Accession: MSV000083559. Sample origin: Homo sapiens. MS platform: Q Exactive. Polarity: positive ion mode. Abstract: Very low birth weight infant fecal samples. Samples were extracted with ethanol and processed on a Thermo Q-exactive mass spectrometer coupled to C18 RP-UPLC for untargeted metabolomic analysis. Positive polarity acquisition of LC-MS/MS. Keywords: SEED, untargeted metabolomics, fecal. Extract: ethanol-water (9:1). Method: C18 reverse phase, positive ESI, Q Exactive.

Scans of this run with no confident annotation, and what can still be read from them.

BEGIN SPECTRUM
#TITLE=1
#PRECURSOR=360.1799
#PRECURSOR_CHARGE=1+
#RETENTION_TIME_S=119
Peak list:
72.0812 / 43
89.1075 / 43
105.0335 / 339 (C7H5O+)
112.1222 / 34
149.0599 / 138 (C9H9O2+)
163.0754 / 999 (C10H11O2+)
164.0790 / 55
239.1077 / 32
256.9112 / 31
308.9895 / 32
END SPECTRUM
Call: [M+NH4]+ of C20H22O5; best candidate, uncertain: Di(propylene glycol) dibenzoate, CC(COCC(C)OC(=O)c1ccccc1)OC(=O)c1ccccc1. Confidence 0.61.
Chance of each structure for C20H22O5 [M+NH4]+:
Di(propylene glycol) dibenzoate, CC(COCC(C)OC(=O)c1ccccc1)OC(=O)c1ccccc1, p=61%
2-(2-benzoyloxypropoxy)propyl benzoate, CC(COC(=O)c1ccccc1)OCC(C)OC(=O)c1ccccc1, p=14%
2-(1-benzoyloxypropan-2-yloxy)propyl benzoate, CC(COC(=O)c1ccccc1)OC(C)COC(=O)c1ccccc1, p=6%
3-(3-benzoyloxypropoxy)propyl benzoate, O=C(OCCCOCCCOC(=O)c1ccccc1)c1ccccc1, p=4%
something else, p=15%

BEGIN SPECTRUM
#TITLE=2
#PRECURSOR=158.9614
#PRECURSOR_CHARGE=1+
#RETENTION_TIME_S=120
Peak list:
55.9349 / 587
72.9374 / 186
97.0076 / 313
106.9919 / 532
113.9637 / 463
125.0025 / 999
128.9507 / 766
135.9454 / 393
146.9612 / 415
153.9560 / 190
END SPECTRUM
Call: Likely inorganic or metal-containing ion. Confidence 0.80.

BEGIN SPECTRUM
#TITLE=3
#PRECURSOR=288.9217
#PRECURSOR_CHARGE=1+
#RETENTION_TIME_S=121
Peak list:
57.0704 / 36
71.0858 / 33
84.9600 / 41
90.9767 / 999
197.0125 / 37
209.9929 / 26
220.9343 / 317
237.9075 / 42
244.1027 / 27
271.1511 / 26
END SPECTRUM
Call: Likely inorganic or metal-containing ion. Confidence 0.80.

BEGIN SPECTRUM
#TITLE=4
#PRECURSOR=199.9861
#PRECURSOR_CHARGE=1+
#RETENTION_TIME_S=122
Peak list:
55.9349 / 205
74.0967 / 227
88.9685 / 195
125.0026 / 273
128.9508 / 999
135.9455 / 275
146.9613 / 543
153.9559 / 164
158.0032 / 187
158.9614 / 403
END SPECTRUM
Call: Likely inorganic or metal-containing ion. Confidence 0.80.

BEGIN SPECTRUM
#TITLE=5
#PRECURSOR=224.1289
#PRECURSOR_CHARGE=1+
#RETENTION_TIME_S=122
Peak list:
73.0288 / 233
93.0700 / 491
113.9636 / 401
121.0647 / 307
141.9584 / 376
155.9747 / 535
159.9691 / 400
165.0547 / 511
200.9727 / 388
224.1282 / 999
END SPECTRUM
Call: Ion formula probably C12H18NO3+. Much of the strong signal is not assigned to this ion.

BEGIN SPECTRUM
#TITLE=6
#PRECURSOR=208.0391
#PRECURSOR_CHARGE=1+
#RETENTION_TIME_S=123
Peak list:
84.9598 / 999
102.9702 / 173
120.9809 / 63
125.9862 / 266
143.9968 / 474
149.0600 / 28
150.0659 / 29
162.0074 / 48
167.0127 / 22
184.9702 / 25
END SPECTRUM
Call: Reads as calcium adduct ion (CaC7H10N3O2+). Confidence 0.80.

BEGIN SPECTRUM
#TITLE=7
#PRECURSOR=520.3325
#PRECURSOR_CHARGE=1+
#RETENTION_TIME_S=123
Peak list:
87.0444 / 55 (C4H7O2+)
89.0598 / 999 (C4H9O2+)
133.0859 / 594 (C6H13O3+)
177.1121 / 166 (C8H17O4+)
272.2135 / 26
299.0633 / 32
403.9184 / 27
462.2134 / 28
END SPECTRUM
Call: [M+NH4]+ of C22H46O12; best candidate, uncertain: undecaethylene glycol, OCCOCCOCCOCCOCCOCCOCCOCCOCCOCCOCCO. Class: Organooxygen compounds. Confidence 0.68.
Chance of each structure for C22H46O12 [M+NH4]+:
undecaethylene glycol, OCCOCCOCCOCCOCCOCCOCCOCCOCCOCCOCCO, p=68%
something else, p=32%

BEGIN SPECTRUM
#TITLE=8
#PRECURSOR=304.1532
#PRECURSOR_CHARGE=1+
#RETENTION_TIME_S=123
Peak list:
85.1138 / 17
89.0234 / 78 (C3H5O3+)
90.9767 / 40
105.0333 / 19 (C7H5O+)
157.8574 / 22
171.0835 / 20
207.9347 / 19
258.1119 / 89 (C15H16NO3+ loss of C2H6O)
276.1226 / 143 (C15H18NO4+ loss of C2H4)
304.1537 / 999 (precursor)
END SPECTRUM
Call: Ion C17H22NO4+, likely [M+H]+ of C17H21NO4; structure open. Confidence 0.81.

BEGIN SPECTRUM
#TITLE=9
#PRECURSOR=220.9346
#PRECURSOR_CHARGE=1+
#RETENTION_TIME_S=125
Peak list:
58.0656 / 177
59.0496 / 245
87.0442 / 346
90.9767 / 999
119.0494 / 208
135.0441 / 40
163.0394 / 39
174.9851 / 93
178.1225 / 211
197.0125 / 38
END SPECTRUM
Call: No confident match or formula.

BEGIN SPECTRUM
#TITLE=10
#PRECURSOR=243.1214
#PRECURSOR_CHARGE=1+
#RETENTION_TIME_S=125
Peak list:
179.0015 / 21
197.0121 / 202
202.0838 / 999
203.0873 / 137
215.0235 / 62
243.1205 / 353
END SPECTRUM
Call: Candidate ion formulas, none certain: C12H19O5+ (score 0.09, explains 44%).

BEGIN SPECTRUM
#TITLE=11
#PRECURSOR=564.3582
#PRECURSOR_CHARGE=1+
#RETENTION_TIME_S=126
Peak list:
87.0442 / 115 (C4H7O2+)
89.0598 / 999 (C4H9O2+)
133.0857 / 636 (C6H13O3+)
153.1730 / 34
177.1121 / 159 (C8H17O4+)
213.2192 / 31
258.1437 / 33
315.1664 / 31
525.7562 / 35
END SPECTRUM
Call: [M+NH4]+ of C24H50O13; best candidate, uncertain: dodecaethylene glycol, OCCOCCOCCOCCOCCOCCOCCOCCOCCOCCOCCOCCO. Class: Organooxygen compounds. Confidence 0.69.
Chance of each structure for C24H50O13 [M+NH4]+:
dodecaethylene glycol, OCCOCCOCCOCCOCCOCCOCCOCCOCCOCCOCCOCCO, p=69%
something else, p=31%

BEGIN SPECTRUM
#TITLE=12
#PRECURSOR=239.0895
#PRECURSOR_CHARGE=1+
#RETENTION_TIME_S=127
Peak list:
59.0496 / 643 (C3H7O+)
59.0609 / 171
87.0441 / 267 (C4H7O2+)
89.0598 / 475 (C4H9O2+)
105.0335 / 999 (C7H5O+)
133.0861 / 210 (C6H13O3+)
149.0596 / 117 (C9H9O2+ loss of CH7NaO3)
163.0754 / 967 (C10H11O2+ loss of H5NaO3)
195.1227 / 125
239.0891 / 853 (precursor)
END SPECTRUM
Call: [M+Na]+ of C10H16O5; best candidate, uncertain: Lactone G (AA-DEG), O=C1CCCCC(=O)OCCOCCO1. Another ion of the same compound would help confirm this. Confidence 0.55.

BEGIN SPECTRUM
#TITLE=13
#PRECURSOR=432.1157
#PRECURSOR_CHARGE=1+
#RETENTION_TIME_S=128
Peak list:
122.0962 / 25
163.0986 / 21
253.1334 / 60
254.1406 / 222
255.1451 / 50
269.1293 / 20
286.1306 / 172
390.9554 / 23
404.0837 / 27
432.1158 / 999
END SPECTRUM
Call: Precursor loses C2H4 to 404.0837. Small ions: 122.0962 C8H12N+.

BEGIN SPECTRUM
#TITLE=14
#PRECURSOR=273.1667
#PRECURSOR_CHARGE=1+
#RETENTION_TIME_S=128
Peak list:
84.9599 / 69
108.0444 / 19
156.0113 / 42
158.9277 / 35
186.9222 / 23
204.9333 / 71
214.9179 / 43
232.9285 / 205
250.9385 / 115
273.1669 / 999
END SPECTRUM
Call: Likely inorganic or metal-containing ion. Confidence 0.80.

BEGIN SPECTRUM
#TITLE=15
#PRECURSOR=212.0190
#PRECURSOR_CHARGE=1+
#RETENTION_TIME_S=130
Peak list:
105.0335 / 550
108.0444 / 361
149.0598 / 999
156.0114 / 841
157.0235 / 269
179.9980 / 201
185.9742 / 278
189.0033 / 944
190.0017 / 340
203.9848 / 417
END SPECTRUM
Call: Not annotated.

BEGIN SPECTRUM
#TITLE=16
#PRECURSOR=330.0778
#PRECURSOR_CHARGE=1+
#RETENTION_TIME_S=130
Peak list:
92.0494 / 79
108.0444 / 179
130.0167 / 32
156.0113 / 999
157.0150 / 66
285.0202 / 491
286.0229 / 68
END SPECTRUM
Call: Precursor loses C2H7N to 285.0202. Small ions: 92.0494 C6H6N+.

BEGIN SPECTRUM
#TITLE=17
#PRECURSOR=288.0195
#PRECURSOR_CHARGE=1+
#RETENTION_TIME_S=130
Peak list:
68.0498 / 25
92.0494 / 257 (C6H6N+)
108.0443 / 382 (C6H6NO+)
109.0477 / 34
110.0599 / 25
132.0137 / 38
156.0113 / 999 (C6H6NO2S+)
157.0149 / 100
158.0067 / 194
288.0198 / 29 (precursor)
END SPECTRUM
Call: [M+H]+ of C10H10ClN3O3S; best candidate, uncertain: Cc1onc(NS(=O)(=O)c2ccc(N)cc2)c1Cl. Confidence 0.67.
Chance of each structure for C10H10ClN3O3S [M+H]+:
Cc1onc(NS(=O)(=O)c2ccc(N)cc2)c1Cl, p=67%
something else, p=33%

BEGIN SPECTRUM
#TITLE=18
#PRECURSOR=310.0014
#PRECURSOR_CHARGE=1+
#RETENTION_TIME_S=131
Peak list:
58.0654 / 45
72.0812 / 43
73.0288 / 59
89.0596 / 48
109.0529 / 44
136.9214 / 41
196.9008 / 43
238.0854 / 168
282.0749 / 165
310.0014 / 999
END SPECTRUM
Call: The ion is C10H10ClN3NaO3S+. Another ion of the same compound would help confirm this.

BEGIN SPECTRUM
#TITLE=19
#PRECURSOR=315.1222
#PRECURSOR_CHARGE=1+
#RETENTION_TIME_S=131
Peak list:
105.0335 / 156 (C7H5O+ benzoyl)
149.0598 / 999 (C9H9O2+)
150.0631 / 100
END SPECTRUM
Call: Likely Diethylene glycol dibenzoate, O=C(OCCOCCOC(=O)c1ccccc1)c1ccccc1 (C18H18O5, [M+H]+). Confidence 0.84.
Chance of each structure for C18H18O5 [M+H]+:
Diethylene glycol dibenzoate, O=C(OCCOCCOC(=O)c1ccccc1)c1ccccc1, p=84%
something else, p=16%

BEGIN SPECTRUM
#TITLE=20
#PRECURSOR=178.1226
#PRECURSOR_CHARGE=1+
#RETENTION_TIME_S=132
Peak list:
58.0656 / 185 (C3H8N+ dimethyliminium)
73.0287 / 56
91.0543 / 97 (C7H7+ loss of C4H9NO)
105.0335 / 57 (C7H5O+ benzoyl)
119.0492 / 427 (C8H7O+ loss of C3H9N)
120.0525 / 44
128.9507 / 53
147.0437 / 28
155.9745 / 24
178.1227 / 999 (precursor)
END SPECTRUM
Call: Likely trimethyl(phenacyl)azanium, C[N+](C)(C)CC(=O)c1ccccc1 (C11H16NO, [M]+). Confidence 0.77.
Chance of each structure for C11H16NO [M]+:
trimethyl(phenacyl)azanium, C[N+](C)(C)CC(=O)c1ccccc1, p=77%
something else, p=23%

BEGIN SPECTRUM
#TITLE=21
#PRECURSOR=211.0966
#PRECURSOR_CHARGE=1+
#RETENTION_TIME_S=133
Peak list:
56.9653 / 30
80.9481 / 35
88.9527 / 71
95.0493 / 29
105.0335 / 559 (C7H5O+)
106.0368 / 38
149.0598 / 999 (C9H9O2+ loss of C2H6O2)
150.0634 / 106
152.0067 / 36
168.0767 / 76
END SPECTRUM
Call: [M+H]+ of C11H14O4; best candidate, uncertain: 2-(2-Hydroxyethoxy)ethyl benzoate, O=C(OCCOCCO)c1ccccc1. Confidence 0.61.
Chance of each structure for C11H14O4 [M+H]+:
2-(2-Hydroxyethoxy)ethyl benzoate, O=C(OCCOCCO)c1ccccc1, p=61%
something else, p=39%

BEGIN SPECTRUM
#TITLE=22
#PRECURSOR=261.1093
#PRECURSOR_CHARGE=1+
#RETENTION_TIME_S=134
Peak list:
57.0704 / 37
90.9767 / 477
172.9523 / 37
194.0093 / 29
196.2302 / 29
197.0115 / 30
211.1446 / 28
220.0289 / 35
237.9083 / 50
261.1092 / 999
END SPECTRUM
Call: The ion is C13H18NaO4+. Another ion of the same compound would help confirm this.

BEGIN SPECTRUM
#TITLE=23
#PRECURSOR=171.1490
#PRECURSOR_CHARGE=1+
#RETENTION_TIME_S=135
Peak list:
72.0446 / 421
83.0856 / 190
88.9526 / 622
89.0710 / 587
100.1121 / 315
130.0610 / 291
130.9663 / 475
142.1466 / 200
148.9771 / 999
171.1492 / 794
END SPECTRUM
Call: Ion C9H19N2O+, likely [M+H]+ of C9H18N2O; structure open. Much of the strong signal is not assigned to this ion.

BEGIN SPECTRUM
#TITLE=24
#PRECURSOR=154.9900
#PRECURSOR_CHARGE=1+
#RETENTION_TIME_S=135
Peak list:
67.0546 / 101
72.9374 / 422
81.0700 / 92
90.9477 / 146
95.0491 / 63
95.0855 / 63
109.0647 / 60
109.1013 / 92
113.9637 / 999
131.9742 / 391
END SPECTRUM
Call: Likely inorganic or metal-containing ion. Confidence 0.80.

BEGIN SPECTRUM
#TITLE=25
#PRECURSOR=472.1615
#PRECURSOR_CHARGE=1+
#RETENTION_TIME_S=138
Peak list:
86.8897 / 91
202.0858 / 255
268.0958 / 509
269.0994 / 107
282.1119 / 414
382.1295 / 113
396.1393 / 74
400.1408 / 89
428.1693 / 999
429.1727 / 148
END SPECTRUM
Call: Precursor loses CO2 to 428.1693. Candidate ion formulas, none certain: C24H26NO9+ (score 0.45, explains 79%); C25H30NO4S2+ (score 0.13, explains 86%).

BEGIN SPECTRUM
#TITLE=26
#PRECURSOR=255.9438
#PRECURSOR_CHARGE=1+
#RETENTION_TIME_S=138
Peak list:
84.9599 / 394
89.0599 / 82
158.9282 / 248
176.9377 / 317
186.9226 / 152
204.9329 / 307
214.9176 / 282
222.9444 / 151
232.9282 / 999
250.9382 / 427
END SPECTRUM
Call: Likely inorganic or metal-containing ion. Confidence 0.80.

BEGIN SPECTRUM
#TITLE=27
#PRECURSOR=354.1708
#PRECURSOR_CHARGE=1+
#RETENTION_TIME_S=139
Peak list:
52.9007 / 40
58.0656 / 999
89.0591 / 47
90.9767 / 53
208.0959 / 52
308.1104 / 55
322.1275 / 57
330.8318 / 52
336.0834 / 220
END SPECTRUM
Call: Candidate ion formulas, none certain: C21H24NO4+ (score 0.53, explains 47%). If right, neutral C21H23NO4, [M+H]+. Assuming C21H24NO4+: fragments: 208.0959 C11H14NO3+, 58.0656 C3H8N+.

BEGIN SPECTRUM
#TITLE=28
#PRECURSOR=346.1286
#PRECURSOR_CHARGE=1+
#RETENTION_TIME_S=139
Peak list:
80.9480 / 60
188.1074 / 32
200.1069 / 60 (C13H14NO+)
214.0865 / 261 (C13H12NO2+)
228.1023 / 178 (C14H14NO2+)
238.0865 / 52 (C15H12NO2+)
256.0968 / 108 (C15H14NO3+ loss of C3H6O3)
300.0861 / 999 (C16H14NO5+ loss of C2H6O)
301.0899 / 173
318.0968 / 244 (C16H16NO6+ loss of C2H4)
END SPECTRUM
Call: Ion C18H20NO6+, likely [M+H]+ of C18H19NO6; structure open. A better scan would help confirm this. Confidence 0.89.

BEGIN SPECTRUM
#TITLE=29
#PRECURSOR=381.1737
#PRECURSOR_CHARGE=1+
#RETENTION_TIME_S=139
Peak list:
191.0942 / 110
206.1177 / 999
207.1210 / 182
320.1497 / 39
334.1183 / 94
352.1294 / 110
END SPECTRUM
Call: Ion formula probably C19H26NO7+. The selected precursor is its M+1 isotope peak. Confidence 0.58.

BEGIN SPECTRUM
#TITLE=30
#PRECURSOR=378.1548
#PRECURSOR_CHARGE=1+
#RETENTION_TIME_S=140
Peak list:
194.1176 / 81 (C11H16NO2+)
201.1147 / 36
216.1020 / 29
272.0914 / 83 (C15H14NO4+)
273.0977 / 35
290.1021 / 45 (C15H16NO5+ loss of C4H8O2)
332.1125 / 999 (C17H18NO6+ loss of C2H6O)
333.1158 / 192
350.1236 / 755 (C17H20NO7+ loss of C2H4)
351.1269 / 162
END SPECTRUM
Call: Ion formula probably C19H24NO7+. Confidence 0.75.

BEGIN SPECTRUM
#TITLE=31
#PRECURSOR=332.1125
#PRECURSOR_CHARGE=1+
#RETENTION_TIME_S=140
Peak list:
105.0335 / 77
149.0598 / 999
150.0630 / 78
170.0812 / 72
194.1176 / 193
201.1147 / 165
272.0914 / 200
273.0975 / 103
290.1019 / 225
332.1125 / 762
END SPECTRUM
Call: Precursor loses C2H2O to 290.1019, C2H4O2 to 272.0914.

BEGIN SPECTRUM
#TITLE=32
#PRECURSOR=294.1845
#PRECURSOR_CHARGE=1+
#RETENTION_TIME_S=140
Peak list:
58.0656 / 333 (C3H8N+ dimethyliminium)
84.0809 / 137 (C5H10N+)
191.0855 / 120 (C15H11+)
205.1012 / 88 (C16H13+ loss of C4H11NO)
216.0934 / 202 (C17H12+•)
231.1169 / 342 (C18H15+ loss of C2H9NO)
232.1201 / 69
276.1743 / 999 (C20H22N+ loss of H2O)
277.1775 / 250
294.1845 / 307 (precursor)
END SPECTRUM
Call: Likely E-10-Hydroxyamitriptyline, CN(C)CCC=C1c2ccccc2CC(O)c2ccccc21 (C20H23NO, [M+H]+). Class: Dibenzocycloheptenes. Confidence 0.73.
Chance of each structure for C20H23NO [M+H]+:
E-10-Hydroxyamitriptyline, CN(C)CCC=C1c2ccccc2CC(O)c2ccccc21, p=73%
CN(C)CCCC1(O)c2ccccc2C=Cc2ccccc21, p=5%
something else, p=22%

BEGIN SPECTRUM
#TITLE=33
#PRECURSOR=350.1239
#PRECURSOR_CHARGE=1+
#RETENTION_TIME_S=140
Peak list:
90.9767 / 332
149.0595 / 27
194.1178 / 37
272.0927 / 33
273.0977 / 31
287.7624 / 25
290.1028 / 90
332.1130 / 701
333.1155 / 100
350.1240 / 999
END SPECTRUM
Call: Precursor loses H2O to 332.1130, C2H4O2 to 290.1028.

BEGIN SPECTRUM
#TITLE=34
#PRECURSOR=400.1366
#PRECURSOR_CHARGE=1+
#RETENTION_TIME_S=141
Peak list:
142.0863 / 41 (C7H12NO2+)
164.1072 / 108 (C10H14NO+)
170.0814 / 51 (C8H12NO3+)
192.0632 / 98 (C8H11NNaO3+)
194.1176 / 117 (C11H16NO2+)
207.0264 / 216 (C8H8NaO5+)
222.1125 / 46 (C12H16NO3+)
251.0916 / 38 (C13H15O5+)
354.0947 / 85 (C17H17NNaO6+ loss of C2H6O)
400.1368 / 999 (precursor)
END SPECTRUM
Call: Ion formula probably C19H23NNaO7+. Another ion of the same compound would help confirm this. Confidence 0.74.
